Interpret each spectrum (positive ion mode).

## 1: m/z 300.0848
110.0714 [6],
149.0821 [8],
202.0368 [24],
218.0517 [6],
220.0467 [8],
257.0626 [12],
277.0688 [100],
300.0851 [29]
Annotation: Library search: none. No confident formula. Fragments with one fitting formula: 149.0821 C7H9N4+, 110.0714 C5H8N3+. Retention time: 417 s.

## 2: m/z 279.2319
55.0183 [15] = C3H3O+,
55.0547 [10] = C4H7+,
57.0703 [14] = C4H9+,
67.0545 [27] = C5H7+,
69.0701 [16] = C5H9+,
79.0545 [5] = C6H7+,
81.0702 [27] = C6H9+,
83.0856 [6] = C6H11+,
91.0544 [6] = C7H7+,
93.0699 [5] = C7H9+,
95.0859 [25] = C7H11+,
109.1012 [16] = C8H13+,
121.0284 [6],
121.1014 [5] = C9H13+,
131.0852 [4] = C10H11+,
149.0235 [100],
153.1275 [20] = C10H17O+,
219.0578 [4],
233.2262 [10] = C17H29+,
243.2110 [6] = C18H27+,
261.2212 [12] = C18H29O+,
279.2312 [60] = precursor
Annotation: Composition C18H31O2+; not identified further. Likely class: Fatty Acyls. Confidence 1.00. Retention time: 1123 s.

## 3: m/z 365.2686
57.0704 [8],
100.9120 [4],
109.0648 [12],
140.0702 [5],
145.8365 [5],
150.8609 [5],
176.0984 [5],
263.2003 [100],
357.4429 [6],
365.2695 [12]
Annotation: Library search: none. Formula candidates: C22H37O4+ 0.88. The first would be C22H36O4 as [M+H]+. If C22H37O4+: assigned ions: 263.2003 C17H27O2+, 109.0648 C7H9O+, 57.0704 C4H9+. Retention time: 1174 s.

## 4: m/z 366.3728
55.0547 [11] = C4H7+,
57.0703 [13] = C4H9+,
69.0701 [15] = C5H9+,
71.0858 [2] = C5H11+,
81.0698 [4] = C6H9+,
83.0856 [4] = C6H11+,
93.0705 [3] = C7H9+,
97.1014 [4] = C7H13+,
111.1174 [2] = C8H15+,
128.1260 [3],
175.2170 [3],
254.2479 [3] = C16H32NO+,
271.9635 [3],
293.0207 [3],
304.9296 [2],
331.3359 [10] = C24H43+,
343.9966 [2],
349.3484 [22],
366.3731 [100] = precursor
Annotation: Composition C24H48NO+; not identified further. Confidence 0.99. Retention time: 1304 s.

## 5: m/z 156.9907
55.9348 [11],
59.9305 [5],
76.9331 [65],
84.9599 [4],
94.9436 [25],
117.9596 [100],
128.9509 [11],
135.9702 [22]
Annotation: Likely inorganic or metal-containing ion. Confidence 0.80. Retention time: 1370 s.

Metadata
Organism: Camellia sinensis
Acquired on: Thermo Q-Exactive Focus
Material: dark tea leaves
Time: 3 years storage
Factory: Shaanxi Jingyang Bai Fu Brick Tea Co. Ltd
Treatment: Fuzhuan brick tea
Title: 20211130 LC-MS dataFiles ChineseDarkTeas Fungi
